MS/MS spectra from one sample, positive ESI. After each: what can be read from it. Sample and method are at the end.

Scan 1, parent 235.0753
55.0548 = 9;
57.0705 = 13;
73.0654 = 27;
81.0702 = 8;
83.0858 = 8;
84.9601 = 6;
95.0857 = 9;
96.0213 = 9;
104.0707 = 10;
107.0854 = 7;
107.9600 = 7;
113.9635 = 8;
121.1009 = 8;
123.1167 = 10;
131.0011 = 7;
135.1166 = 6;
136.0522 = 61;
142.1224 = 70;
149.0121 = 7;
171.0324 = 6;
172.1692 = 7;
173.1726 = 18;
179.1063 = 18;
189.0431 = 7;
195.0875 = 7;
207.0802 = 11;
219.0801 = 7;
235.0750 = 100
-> Best ion formula, uncertain: C16H11O2+. Possibly formed in the source. RT = 1921 s

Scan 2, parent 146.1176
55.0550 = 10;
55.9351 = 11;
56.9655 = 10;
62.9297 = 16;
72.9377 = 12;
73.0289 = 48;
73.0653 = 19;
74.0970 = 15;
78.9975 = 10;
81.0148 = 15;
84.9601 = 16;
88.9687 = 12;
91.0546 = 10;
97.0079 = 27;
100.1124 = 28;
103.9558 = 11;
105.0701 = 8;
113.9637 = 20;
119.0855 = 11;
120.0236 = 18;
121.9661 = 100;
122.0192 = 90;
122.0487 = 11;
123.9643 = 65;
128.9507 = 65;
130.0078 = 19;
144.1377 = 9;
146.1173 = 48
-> Best ion formula, uncertain: C7H16NO2+. Much of the strong signal is not assigned to this ion. RT = 1922 s

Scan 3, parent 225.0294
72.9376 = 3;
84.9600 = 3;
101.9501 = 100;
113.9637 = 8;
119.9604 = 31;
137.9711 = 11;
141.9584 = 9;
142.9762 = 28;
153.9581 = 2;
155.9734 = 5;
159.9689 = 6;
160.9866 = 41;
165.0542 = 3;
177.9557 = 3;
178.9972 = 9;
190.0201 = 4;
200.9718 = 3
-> Reads as inorganic or metal-containing ion. Confidence 0.80. RT = 1925 s

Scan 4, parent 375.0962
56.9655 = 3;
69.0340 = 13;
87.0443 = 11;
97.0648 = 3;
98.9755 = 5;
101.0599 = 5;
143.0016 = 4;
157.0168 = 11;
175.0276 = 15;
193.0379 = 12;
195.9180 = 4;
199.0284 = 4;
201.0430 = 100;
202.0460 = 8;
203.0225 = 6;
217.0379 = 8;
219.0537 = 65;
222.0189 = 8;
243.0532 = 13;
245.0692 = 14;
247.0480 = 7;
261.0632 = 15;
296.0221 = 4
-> Reads as metal adduct ion. Confidence 0.80. RT = 1920 s

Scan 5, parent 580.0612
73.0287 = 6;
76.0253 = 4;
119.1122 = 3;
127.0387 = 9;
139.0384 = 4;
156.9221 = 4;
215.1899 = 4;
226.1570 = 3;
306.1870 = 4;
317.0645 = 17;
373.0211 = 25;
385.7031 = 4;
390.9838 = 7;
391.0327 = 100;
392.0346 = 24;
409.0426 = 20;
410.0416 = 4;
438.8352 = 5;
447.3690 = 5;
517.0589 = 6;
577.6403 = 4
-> Fragments with one fitting formula: 127.0387 C6H7O3+, 73.0287 C3H5O2+. RT = 1926 s

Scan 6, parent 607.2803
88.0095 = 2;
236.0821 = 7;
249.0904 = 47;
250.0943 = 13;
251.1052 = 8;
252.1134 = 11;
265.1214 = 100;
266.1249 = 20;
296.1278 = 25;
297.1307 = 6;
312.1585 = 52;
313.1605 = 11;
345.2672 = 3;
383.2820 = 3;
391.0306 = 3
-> The ion is C37H39N2O6+. RT = 1921 s

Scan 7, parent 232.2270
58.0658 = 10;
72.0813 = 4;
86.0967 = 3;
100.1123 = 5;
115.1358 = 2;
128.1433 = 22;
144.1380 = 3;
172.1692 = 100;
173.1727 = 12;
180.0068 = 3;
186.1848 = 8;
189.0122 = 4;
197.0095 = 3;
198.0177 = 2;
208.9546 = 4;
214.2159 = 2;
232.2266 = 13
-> Best ion formula, uncertain: C13H30NO2+. This scan alone may not settle the call. Confidence 0.77. RT = 1925 s.
Peak formulas, by exact mass: 232.2266 = precursor; 186.1848 = C11H24NO+; 172.1692 = C10H22NO+; 128.1433 = C8H18N+; 100.1123 = C6H14N+; 58.0658 = C3H8N+

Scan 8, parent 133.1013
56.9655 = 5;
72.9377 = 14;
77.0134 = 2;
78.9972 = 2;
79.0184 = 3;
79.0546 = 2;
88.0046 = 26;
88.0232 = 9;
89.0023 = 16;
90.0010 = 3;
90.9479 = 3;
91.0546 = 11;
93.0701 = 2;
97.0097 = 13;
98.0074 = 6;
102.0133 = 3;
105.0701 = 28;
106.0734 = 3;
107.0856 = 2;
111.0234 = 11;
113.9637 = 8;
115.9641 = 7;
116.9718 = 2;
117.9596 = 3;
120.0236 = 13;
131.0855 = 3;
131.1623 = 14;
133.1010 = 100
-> Best ion formula, uncertain: C10H13+. Possibly formed in the source. RT = 1923 s

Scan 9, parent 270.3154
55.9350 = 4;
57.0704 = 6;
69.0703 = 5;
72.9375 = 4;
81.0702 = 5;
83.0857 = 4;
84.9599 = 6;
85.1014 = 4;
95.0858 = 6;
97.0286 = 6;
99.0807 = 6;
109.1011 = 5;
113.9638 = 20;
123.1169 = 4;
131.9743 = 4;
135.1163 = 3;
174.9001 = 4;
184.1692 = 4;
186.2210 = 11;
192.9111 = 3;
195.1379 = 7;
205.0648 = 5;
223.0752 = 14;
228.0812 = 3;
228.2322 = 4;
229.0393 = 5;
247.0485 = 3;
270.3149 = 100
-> The ion is C18H40N+. RT = 1924 s

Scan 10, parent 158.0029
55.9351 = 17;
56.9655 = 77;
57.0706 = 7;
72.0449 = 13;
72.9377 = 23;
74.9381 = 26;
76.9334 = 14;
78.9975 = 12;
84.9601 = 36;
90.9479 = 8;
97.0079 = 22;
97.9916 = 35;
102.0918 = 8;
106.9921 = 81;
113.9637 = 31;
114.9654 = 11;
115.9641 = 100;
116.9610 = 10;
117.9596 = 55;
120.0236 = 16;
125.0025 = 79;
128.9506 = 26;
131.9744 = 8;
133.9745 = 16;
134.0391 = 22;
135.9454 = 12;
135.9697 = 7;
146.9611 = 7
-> Reads as inorganic or metal-containing ion. Confidence 0.80. RT = 1918 s

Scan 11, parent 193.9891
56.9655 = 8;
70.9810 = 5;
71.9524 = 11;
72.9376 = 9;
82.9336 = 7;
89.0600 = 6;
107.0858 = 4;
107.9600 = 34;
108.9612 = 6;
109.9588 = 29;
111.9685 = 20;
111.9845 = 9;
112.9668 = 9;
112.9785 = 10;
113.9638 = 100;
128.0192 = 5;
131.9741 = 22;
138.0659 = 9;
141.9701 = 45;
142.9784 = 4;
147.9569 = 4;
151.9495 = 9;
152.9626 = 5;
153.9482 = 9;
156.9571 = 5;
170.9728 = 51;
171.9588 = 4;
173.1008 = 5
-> Reads as inorganic or metal-containing ion. Confidence 0.80. RT = 1924 s

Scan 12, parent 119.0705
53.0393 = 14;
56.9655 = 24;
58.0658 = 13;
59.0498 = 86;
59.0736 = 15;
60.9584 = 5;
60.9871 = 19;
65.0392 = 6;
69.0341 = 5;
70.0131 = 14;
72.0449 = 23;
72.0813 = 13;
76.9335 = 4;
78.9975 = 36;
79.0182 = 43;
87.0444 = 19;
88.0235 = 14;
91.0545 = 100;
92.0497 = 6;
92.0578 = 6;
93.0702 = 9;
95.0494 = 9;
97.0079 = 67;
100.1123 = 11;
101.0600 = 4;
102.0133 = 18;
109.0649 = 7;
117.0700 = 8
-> Neutral losses: CH4O to 87.0444, C2H4O2 to 59.0498. Fragments with one fitting formula: 87.0444 C4H7O2+, 72.0449 C3H6NO+. RT = 1919 s

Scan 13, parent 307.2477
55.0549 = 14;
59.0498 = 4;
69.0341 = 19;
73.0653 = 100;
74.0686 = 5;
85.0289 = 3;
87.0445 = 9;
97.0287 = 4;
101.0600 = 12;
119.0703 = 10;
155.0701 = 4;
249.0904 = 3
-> Best ion formula, uncertain: C16H35O5+. Confidence 0.79. RT = 1925 s.
Peak formulas, by exact mass: 119.0703 = C5H11O3+; 101.0600 = C5H9O2+; 87.0445 = C4H7O2+; 73.0653 = C4H9O+; 69.0341 = C4H5O+; 55.0549 = C4H7+

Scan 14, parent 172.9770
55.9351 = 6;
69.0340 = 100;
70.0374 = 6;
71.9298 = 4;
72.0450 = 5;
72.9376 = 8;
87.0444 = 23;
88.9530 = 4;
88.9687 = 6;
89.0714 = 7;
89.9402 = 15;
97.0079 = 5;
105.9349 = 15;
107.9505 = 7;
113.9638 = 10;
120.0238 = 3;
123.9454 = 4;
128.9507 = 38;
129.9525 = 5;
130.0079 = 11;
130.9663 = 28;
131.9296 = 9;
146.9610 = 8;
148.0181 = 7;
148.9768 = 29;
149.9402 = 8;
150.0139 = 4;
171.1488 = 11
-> Reads as inorganic or metal-containing ion. Confidence 0.80. RT = 1919 s

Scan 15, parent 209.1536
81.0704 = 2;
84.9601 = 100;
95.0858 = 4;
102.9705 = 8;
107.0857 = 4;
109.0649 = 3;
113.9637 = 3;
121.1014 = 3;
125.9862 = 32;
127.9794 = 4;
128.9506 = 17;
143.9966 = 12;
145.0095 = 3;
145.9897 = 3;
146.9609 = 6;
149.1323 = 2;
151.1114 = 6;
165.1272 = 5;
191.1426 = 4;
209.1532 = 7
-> Best ion formula, uncertain: C13H21O2+. This ion alone may not settle the call. Much of the strong signal is not assigned to this ion. RT = 1921 s

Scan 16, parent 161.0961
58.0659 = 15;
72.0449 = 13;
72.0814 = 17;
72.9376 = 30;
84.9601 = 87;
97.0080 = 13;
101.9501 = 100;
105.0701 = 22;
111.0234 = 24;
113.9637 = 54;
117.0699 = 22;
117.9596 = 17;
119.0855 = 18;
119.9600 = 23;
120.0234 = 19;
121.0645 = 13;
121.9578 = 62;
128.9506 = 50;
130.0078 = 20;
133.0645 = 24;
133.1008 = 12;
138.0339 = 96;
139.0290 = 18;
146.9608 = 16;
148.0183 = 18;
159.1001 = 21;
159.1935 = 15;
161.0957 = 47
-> The ion is C11H13O+. Possibly formed in the source. Much of the strong signal is not assigned to this ion. RT = 1919 s

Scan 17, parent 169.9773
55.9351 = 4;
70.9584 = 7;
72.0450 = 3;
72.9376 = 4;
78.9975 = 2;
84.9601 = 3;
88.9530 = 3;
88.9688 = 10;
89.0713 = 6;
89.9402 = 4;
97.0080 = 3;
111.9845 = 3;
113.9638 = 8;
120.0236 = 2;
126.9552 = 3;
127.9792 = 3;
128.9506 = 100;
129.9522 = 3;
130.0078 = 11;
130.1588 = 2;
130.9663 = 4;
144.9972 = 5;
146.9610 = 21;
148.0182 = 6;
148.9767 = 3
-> Reads as inorganic or metal-containing ion. Confidence 0.80. RT = 1925 s

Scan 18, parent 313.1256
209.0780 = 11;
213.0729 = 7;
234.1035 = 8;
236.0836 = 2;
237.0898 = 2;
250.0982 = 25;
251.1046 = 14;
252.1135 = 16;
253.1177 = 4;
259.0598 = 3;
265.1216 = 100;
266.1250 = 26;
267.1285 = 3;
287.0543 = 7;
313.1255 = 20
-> The ion is C13H22NaO7+. This ion alone may not settle the call. Much of the strong signal is not assigned to this ion. RT = 1920 s

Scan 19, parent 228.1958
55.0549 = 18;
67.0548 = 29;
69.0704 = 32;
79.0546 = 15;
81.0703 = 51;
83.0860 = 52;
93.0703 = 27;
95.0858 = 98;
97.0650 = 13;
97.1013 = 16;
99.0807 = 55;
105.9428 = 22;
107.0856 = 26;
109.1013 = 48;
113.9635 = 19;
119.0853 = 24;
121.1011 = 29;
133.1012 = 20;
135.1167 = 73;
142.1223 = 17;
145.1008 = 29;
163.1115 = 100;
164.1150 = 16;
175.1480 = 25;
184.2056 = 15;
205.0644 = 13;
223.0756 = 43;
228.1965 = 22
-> C13H26NO2+; most likely C13H22O2 as [M+NH4]+. No structure assigned. Confidence 0.92. RT = 1923 s.
Peak formulas, by exact mass: 228.1965 = precursor; 184.2056 = C12H26N+; 175.1480 = C13H19+; 135.1167 = C10H15+; 133.1012 = C10H13+; 121.1011 = C9H13+; 119.0853 = C9H11+; 109.1013 = C8H13+; 107.0856 = C8H11+; 99.0807 = C6H11O+; 97.1013 = C7H13+; 97.0650 = C6H9O+; 95.0858 = C7H11+; 93.0703 = C7H9+; 83.0860 = C6H11+; 81.0703 = C6H9+; 79.0546 = C6H7+; 69.0704 = C5H9+; 67.0548 = C5H7+; 55.0549 = C4H7+

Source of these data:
Sample origin: Nelumbo nucifera
Instrument: Q Exactive
Study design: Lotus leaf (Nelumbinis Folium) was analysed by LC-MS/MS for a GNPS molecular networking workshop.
Sample metadata: method: Q Exactive; material: leaf
Dataset: Workshop molecular network
MassIVE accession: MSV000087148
